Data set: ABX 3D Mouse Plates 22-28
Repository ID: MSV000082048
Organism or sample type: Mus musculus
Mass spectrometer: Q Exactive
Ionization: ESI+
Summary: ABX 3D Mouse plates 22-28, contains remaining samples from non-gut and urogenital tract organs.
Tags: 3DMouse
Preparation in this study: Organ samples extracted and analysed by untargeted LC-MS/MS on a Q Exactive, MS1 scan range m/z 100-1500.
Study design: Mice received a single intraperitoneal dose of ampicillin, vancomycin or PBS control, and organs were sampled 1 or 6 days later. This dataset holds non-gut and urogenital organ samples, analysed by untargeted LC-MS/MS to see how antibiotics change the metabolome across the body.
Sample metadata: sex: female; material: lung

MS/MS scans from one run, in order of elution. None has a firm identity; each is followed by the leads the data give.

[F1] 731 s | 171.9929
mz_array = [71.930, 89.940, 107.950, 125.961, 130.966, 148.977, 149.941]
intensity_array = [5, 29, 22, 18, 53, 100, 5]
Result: Reads as inorganic or metal-containing ion.

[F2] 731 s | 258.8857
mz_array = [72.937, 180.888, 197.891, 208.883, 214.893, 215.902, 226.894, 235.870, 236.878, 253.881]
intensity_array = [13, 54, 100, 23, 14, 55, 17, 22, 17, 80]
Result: Reads as inorganic or metal-containing ion.

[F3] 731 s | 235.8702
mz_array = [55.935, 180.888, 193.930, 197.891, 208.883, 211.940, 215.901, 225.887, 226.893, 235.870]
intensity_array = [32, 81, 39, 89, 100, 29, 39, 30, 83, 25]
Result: Reads as inorganic or metal-containing ion.

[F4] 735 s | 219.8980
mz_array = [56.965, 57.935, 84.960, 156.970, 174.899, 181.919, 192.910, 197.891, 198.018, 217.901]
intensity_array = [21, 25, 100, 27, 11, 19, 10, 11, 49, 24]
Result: Reads as inorganic or metal-containing ion.

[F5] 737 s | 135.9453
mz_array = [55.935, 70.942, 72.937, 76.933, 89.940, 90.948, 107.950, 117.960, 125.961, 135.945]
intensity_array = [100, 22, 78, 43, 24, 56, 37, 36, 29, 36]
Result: Reads as inorganic or metal-containing ion.

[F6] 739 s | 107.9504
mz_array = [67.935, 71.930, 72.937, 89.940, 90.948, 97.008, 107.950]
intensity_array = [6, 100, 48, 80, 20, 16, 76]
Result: Reads as inorganic or metal-containing ion.

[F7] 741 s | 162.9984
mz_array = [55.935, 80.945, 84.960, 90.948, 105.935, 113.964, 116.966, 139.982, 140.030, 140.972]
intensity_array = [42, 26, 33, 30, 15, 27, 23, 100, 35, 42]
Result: Reads as inorganic or metal-containing ion.

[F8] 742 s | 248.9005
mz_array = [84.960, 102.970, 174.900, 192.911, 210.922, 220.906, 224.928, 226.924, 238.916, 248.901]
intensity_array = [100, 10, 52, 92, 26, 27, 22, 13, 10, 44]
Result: Reads as inorganic or metal-containing ion.

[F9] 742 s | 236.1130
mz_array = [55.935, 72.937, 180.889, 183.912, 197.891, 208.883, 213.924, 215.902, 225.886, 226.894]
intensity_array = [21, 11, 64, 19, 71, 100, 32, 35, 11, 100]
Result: Reads as inorganic or metal-containing ion.

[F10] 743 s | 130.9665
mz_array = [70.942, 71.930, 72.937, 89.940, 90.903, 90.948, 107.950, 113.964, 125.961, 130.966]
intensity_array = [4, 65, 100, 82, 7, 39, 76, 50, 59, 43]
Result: Reads as inorganic or metal-containing ion.

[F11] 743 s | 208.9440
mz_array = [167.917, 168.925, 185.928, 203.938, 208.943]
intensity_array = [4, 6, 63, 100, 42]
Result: Reads as inorganic or metal-containing ion.

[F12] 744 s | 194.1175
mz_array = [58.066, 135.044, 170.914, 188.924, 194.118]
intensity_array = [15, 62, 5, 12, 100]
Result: Peaks explained: 135.044 C8H7O2+, 58.066 C3H8N+. [M]+ of C11H16NO2; a weak lead is (4-carboxyphenyl)methyl-trimethylazanium, C[N+](C)(C)Cc1ccc(C(=O)O)cc1 or something close to it.
Candidates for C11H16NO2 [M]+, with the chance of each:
- (4-carboxyphenyl)methyl-trimethylazanium, C[N+](C)(C)Cc1ccc(C(=O)O)cc1 40%
- (3-carboxyphenyl)methyl-trimethylazanium, C[N+](C)(C)Cc1cccc(C(=O)O)c1 3%
- not listed 57%

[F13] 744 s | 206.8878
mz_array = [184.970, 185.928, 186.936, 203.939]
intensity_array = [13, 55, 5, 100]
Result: Reads as inorganic or metal-containing ion.

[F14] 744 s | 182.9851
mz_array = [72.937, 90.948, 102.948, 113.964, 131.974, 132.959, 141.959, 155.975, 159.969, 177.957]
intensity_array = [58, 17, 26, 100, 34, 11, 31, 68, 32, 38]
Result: Reads as inorganic or metal-containing ion.

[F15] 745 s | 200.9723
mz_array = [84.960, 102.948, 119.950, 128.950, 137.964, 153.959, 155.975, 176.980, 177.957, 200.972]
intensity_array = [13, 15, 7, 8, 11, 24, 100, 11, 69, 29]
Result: Reads as inorganic or metal-containing ion.
